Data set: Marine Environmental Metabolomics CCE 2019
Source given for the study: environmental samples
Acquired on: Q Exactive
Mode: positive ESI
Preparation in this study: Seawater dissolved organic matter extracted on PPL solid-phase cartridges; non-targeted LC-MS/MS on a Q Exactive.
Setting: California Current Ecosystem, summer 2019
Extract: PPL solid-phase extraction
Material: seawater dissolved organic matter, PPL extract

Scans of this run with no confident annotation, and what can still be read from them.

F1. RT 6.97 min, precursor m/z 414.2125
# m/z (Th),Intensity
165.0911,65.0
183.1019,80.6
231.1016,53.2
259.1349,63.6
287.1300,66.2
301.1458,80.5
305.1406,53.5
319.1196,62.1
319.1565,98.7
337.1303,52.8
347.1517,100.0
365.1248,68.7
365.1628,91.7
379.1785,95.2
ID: The ion is C20H32NO8+. This scan alone may not settle the call.

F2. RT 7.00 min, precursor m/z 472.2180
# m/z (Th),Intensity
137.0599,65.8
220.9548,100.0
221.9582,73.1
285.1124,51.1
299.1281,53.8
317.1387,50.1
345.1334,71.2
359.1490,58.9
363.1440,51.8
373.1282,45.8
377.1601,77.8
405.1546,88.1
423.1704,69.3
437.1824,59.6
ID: Ion C22H34NO10+, likely [M+NH4]+ of C22H30O10; structure open.
Peak formulas, by exact mass: 437.1824 C22H29O9+; 405.1546 C21H25O8+; 377.1601 C20H25O7+; 373.1282 C20H21O7+; 363.1440 C19H23O7+; 359.1490 C20H23O6+; 345.1334 C19H21O6+; 137.0599 C8H9O2+

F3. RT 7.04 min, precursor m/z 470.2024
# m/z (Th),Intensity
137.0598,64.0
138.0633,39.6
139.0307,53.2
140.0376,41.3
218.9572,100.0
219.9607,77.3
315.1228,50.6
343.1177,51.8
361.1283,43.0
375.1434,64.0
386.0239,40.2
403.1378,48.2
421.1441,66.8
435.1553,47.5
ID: The ion is C22H32NO10+.

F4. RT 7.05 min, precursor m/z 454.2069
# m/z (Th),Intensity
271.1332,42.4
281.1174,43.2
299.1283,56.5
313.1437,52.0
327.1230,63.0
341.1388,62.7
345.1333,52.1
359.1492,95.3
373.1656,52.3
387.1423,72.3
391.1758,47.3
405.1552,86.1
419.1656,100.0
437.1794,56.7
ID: Ion C22H32NO9+, likely [M+NH4]+ of C22H28O9; structure open.
Peak formulas, by exact mass: 405.1552 C21H25O8+; 391.1758 C21H27O7+; 373.1656 C21H25O6+; 359.1492 C20H23O6+; 345.1333 C19H21O6+; 341.1388 C20H21O5+; 327.1230 C19H19O5+; 313.1437 C19H21O4+; 271.1332 C17H19O3+

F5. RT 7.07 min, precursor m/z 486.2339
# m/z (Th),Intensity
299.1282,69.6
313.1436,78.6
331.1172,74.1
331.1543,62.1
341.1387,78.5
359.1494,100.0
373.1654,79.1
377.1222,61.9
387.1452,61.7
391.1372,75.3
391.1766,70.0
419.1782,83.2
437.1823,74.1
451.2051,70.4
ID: The ion is C23H36NO10+. Some main peaks are unassigned, so the spectrum may be mixed.

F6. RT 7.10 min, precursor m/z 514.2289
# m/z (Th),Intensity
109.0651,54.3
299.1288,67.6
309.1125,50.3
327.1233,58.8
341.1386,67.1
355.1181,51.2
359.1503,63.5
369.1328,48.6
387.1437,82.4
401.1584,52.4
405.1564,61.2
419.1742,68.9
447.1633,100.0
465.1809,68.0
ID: Ion C24H36NO11+, likely [M+NH4]+ of C24H32O11; structure open.

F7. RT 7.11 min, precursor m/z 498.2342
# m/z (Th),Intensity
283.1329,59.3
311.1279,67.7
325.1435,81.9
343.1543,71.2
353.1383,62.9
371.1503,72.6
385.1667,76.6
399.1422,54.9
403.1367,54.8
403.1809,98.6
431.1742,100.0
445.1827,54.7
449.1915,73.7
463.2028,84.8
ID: Best ion formula, uncertain: C24H36NO10+.

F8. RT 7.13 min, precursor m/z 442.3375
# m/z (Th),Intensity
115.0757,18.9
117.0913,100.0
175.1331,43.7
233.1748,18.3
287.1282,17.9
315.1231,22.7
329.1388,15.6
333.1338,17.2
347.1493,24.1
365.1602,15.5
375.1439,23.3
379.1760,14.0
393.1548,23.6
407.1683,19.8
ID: Likely PPG (7), CC(O)COC(C)COC(C)COC(C)COC(C)COC(C)COC(C)CO or a close isomer (C21H44O8, [M+NH4]+). Some main peaks are unassigned, so the spectrum may be mixed.
